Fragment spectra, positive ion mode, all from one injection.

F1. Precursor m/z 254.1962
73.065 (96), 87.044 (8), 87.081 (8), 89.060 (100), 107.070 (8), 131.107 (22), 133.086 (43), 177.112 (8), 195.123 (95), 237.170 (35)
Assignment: [M+NH4]+ of C11H24O5, probably 2-[2-[2-(2-propoxyethoxy)ethoxy]ethoxy]ethanol, CCCOCCOCCOCCOCCO. Class: Organooxygen compounds. Estimated probability 0.73. Elutes at 2.0 min.
Structure candidates for C11H24O5 [M+NH4]+, most likely first: 2-[2-[2-(2-propoxyethoxy)ethoxy]ethoxy]ethanol, CCCOCCOCCOCCOCCO 73% | none of these 27%

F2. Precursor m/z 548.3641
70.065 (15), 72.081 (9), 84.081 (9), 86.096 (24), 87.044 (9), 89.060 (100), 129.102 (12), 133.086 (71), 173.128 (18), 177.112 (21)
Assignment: Best ion formula, uncertain: C24H54NO12+. Estimated probability 0.66. Elutes at 2.0 min.

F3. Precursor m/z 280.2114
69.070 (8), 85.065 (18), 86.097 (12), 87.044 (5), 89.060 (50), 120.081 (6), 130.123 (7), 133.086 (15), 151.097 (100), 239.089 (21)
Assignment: Best ion formula, uncertain: C13H30NO5+. This scan alone may not settle the call. Estimated probability 0.81. Elutes at 2.1 min.

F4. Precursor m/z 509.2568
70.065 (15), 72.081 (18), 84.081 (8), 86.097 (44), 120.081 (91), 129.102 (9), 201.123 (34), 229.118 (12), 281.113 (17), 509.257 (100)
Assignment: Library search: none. No formula scored well. Low-mass fragments fit 120.081 C8H10N+, 86.097 C5H12N+, 72.081 C4H10N+. Possible markers: 120.081 (phenylalanine immonium), 86.097 (leucine or isoleucine immonium). Elutes at 2.1 min.

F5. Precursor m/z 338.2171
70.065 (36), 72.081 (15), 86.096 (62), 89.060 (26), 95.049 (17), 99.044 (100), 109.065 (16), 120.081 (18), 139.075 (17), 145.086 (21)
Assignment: The ion is C15H32NO7+. This scan alone may not settle the call. Estimated probability 0.94. Elutes at 2.1 min.

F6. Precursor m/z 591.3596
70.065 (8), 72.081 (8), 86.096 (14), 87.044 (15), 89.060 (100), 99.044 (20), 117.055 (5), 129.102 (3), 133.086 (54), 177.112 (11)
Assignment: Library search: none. No formula scored well. Low-mass fragments fit 89.060 C4H9O2+, 87.044 C4H7O2+, 86.096 C5H12N+. Possible markers: 89.060 (polyethylene glycol unit). Elutes at 2.2 min.

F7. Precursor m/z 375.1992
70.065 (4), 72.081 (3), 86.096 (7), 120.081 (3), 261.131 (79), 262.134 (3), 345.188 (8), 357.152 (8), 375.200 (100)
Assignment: Ion C16H32NaO8+, likely [M+Na]+ of C16H32O8; structure open. Another ion of the same compound would help confirm this. Estimated probability 0.82. Elutes at 2.2 min.

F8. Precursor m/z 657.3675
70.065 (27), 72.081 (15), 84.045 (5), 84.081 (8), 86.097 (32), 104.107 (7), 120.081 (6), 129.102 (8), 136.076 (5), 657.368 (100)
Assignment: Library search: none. No formula scored well. Low-mass fragments fit 86.097 C5H12N+, 72.081 C4H10N+, 70.065 C4H8N+. Possible markers: 70.065 (proline immonium). Elutes at 2.2 min.

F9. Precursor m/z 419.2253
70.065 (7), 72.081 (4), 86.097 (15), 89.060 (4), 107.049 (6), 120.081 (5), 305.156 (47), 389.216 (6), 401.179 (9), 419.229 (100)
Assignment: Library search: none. No formula scored well. Losses from the precursor: CH2O to 389.216. Low-mass fragments fit 107.049 C7H7O+, 86.097 C5H12N+, 70.065 C4H8N+. Possible markers: 86.097 (leucine or isoleucine immonium), 70.065 (proline immonium). Elutes at 2.2 min.

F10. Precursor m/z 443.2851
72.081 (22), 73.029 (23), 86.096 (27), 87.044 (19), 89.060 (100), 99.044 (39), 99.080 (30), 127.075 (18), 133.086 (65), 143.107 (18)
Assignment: Ion C21H39N4O6+, likely [M+H]+ of C21H38N4O6; structure open. This scan alone may not settle the call. Estimated probability 0.81. Elutes at 2.3 min.

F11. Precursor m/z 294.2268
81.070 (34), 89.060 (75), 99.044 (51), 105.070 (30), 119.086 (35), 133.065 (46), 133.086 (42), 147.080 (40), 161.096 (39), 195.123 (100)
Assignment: Assigned ions: 195.123 C8H19O5+, 161.096 C11H13O+, 147.080 C10H11O+, 133.065 C9H9O+, 99.044 C5H7O2+, 89.060 C4H9O2+. Ion C14H32NO5+, likely [M+NH4]+ of C14H28O5; structure open. Estimated probability 0.78. Elutes at 2.3 min.
Structure candidates for C14H28O5 [M+NH4]+, most likely first: 2-[2-[2-(2-cyclohexyloxyethoxy)ethoxy]ethoxy]ethanol, OCCOCCOCCOCCOC1CCCCC1 34% | none of these 66%

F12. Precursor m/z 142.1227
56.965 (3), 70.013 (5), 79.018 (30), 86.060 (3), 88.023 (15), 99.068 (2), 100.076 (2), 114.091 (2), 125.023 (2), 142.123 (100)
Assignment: The ion is C8H16NO+. This scan alone may not settle the call. Elutes at 2.3 min.

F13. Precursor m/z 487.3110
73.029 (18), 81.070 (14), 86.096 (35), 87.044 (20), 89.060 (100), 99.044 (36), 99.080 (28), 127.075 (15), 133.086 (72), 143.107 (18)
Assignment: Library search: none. No formula scored well. Low-mass fragments fit 99.044 C5H7O2+, 89.060 C4H9O2+, 86.096 C5H12N+. Possible markers: 89.060 (polyethylene glycol unit), 86.096 (leucine or isoleucine immonium). Elutes at 2.3 min.

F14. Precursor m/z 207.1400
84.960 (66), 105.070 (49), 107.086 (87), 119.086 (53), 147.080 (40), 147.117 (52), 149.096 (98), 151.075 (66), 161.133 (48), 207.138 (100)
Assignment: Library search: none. No formula scored well. Low-mass fragments fit 161.133 C12H17+, 119.086 C9H11+. Elutes at 2.3 min.

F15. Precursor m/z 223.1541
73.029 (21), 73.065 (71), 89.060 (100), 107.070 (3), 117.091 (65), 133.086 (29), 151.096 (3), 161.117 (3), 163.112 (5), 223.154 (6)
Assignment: Main product ions: 117.091 C6H13O2+, 89.060 C4H9O2+, 73.065 C4H9O+, 73.029 C3H5O2+. [M+H]+ of C10H22O5; a weak lead is 3,6,9,12-Tetraoxatetradecan-1-ol, CCOCCOCCOCCOCCO or something close to it. Class: Organooxygen compounds. Estimated probability 0.52. Elutes at 2.4 min.
Structure candidates for C10H22O5 [M+H]+, most likely first: 3,6,9,12-Tetraoxatetradecan-1-ol, CCOCCOCCOCCOCCO 46% | none of these 54%

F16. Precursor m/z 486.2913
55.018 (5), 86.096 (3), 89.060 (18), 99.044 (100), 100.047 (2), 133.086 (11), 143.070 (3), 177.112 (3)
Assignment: Main product ions: 99.044 C5H7O2+, 89.060 C4H9O2+, 55.018 C3H3O+. [M+NH4]+ of C21H40O11; best candidate, uncertain: C=CC(=O)OCCOCCOCCOCCOCCOCCOCCOCCOCCO. Class: Carboxylic acids and derivatives. Estimated probability 0.66. Elutes at 2.4 min.
Structure candidates for C21H40O11 [M+NH4]+, most likely first: C=CC(=O)OCCOCCOCCOCCOCCOCCOCCOCCOCCO 66% | COC=C(C)C(=O)OCCOCCOCCOCCOCCOCCOCCOCCO 6% | none of these 28%

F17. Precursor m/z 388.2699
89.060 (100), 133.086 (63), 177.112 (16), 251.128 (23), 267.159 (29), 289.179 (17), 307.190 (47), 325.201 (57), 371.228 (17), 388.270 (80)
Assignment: Ion C20H38NO6+, likely [M+NH4]+ of C20H34O6; structure open. This scan alone may not settle the call. Estimated probability 0.73. Elutes at 2.4 min.

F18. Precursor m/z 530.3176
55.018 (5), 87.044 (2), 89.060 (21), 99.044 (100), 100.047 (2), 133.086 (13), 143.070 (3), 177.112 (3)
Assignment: [M+NH4]+ of C23H44O12; best candidate, uncertain: C=CC(=O)OCCOCCOCCOCCOCCOCCOCCOCCOCCOCCO. Class: Carboxylic acids and derivatives. Estimated probability 0.64. Elutes at 2.4 min.
Structure candidates for C23H44O12 [M+NH4]+, most likely first: C=CC(=O)OCCOCCOCCOCCOCCOCCOCCOCCOCCOCCO 64% | none of these 36%

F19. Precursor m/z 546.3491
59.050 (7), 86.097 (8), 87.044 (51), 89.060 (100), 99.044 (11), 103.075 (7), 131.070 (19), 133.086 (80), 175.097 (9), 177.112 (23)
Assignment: Fragments: 177.112 C8H17O4+, 175.097 C8H15O4+, 131.070 C6H11O3+, 99.044 C5H7O2+, 89.060 C4H9O2+, 87.044 C4H7O2+. Ion C24H52NO12+, likely [M+NH4]+ of C24H48O12; structure open. Estimated probability 0.86. Elutes at 2.5 min.
Structure candidates, most likely first: C=COCCOCCOCCOCCOCCOCCOCCOCCOCCOCCOCCO as [M+NH4]+ 32% | C1COCCOCCOCCOCCOCCOCCOCCOCCOCCOCCOCCO1 as [M+NH4]+ 7% | NCCOCCOCCOCCOCCOCCOCCOCCOCCOCCOCCOCCO as [M+H]+ 5% | C=CCOCC(O)COCCOCCOCCOCCOCCOCCOCCOCCOCCO as [M+NH4]+ (in silico) 3% | none of these 53%

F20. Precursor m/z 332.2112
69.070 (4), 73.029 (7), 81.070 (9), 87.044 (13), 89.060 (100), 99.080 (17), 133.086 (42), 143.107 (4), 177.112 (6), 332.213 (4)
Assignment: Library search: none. No formula scored well. Low-mass fragments fit 99.080 C6H11O+, 89.060 C4H9O2+, 87.044 C4H7O2+. Possible markers: 89.060 (polyethylene glycol unit). Elutes at 2.5 min.

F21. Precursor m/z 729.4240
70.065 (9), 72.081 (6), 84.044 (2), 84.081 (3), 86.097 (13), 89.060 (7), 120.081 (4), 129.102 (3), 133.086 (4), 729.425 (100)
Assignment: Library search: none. No formula scored well. Low-mass fragments fit 89.060 C4H9O2+, 86.097 C5H12N+, 70.065 C4H8N+. Possible markers: 89.060 (polyethylene glycol unit), 70.065 (proline immonium). Elutes at 2.5 min.

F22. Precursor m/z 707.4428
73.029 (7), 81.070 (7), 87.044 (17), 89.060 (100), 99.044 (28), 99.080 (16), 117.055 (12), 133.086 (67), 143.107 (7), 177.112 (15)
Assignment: Best ion formula, uncertain: C32H67O16+. Estimated probability 0.57. Elutes at 2.5 min.
Structure candidates for C32H66O16 [M+H]+, most likely first: CCC(CO)(COCCOCCOCCOCCOCCOCCO)COCCOCCOCCOCCOCCOCCOCCO (in silico) 15% | none of these 85%

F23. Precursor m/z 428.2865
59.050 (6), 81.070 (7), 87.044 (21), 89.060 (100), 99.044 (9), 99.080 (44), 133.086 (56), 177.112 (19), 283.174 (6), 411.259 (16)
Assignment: Best ion formula, uncertain: C19H42NO9+. Estimated probability 0.59. Elutes at 2.6 min.
Structure candidates for C19H38O9 [M+NH4]+, most likely first: C=CCOCCOCCOCCOCCOCCOCCOCCOCCO 26% | none of these 74%

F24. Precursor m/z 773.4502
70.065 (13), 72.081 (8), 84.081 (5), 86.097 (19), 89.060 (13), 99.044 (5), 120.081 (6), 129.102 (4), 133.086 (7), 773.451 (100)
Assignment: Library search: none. No formula scored well. Low-mass fragments fit 89.060 C4H9O2+, 86.097 C5H12N+, 70.065 C4H8N+. Possible markers: 89.060 (polyethylene glycol unit), 70.065 (proline immonium). Elutes at 2.6 min.

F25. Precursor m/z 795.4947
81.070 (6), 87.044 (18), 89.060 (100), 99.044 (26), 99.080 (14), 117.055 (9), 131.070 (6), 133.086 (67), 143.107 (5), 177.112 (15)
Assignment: Best ion formula, uncertain: C36H75O18+. Another ion of the same compound would help confirm this. Estimated probability 0.87. Elutes at 2.6 min.

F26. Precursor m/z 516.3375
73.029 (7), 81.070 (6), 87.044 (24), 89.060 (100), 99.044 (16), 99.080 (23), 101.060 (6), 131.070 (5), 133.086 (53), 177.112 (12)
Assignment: Best ion formula, uncertain: C23H50NO11+. Estimated probability 0.67. Elutes at 2.7 min.
Structure candidates for C23H46O11 [M+NH4]+, most likely first: C=CCOCCOCCOCCOCCOCCOCCOCCOCCOCCOCCO 15% | C=C(C)OCCOCCOCCOCCOCCOCCOCCOCCOCCOCCO (in silico) 7% | none of these 78%

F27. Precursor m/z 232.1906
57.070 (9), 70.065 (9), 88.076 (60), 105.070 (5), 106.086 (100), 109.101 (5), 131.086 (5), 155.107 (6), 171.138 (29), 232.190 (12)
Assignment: Fragments: 171.138 C10H19O2+, 106.086 C4H12NO2+, 88.076 C4H10NO+. [M+H]+ of C12H25NO3, probably N,N-bis(2-hydroxyethyl)octanamide, CCCCCCCC(=O)N(CCO)CCO. Class: Fatty Acyls. Estimated probability 0.75. Elutes at 2.8 min.
Structure candidates for C12H25NO3 [M+H]+, most likely first: N,N-bis(2-hydroxyethyl)octanamide, CCCCCCCC(=O)N(CCO)CCO 75% | none of these 25%

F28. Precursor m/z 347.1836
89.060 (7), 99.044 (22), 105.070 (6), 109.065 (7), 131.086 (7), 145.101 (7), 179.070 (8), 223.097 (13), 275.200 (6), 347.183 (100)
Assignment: Peaks explained: 223.097 C12H15O4+, 179.070 C10H11O3+, 145.101 C11H13+, 131.086 C10H11+, 109.065 C7H9O+, 99.044 C5H7O2+. Best ion formula, uncertain: C20H27O5+. Estimated probability 0.81. Elutes at 2.8 min.

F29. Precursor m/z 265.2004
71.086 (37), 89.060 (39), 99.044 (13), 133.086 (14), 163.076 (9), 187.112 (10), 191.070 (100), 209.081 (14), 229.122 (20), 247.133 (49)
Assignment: The ion is C13H29O5+. This scan alone may not settle the call. Much of the strong signal is not assigned to this ion. Elutes at 2.8 min.

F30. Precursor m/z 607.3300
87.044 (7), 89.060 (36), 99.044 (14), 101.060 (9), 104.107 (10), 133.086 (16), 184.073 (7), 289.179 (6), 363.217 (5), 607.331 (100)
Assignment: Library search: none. No formula scored well. Low-mass fragments fit 104.107 C5H14NO+, 99.044 C5H7O2+, 89.060 C4H9O2+. Possible markers: 104.107 (choline), 89.060 (polyethylene glycol unit). Elutes at 2.9 min.

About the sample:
Source given for the study: environmental samples
Instrument: Q Exactive
Preparation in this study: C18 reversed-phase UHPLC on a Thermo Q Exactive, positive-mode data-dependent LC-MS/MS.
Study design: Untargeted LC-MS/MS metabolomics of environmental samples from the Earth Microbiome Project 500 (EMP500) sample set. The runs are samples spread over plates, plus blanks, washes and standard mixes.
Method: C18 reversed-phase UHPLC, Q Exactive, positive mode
Title: EMP 500 Metabolomics
Keywords: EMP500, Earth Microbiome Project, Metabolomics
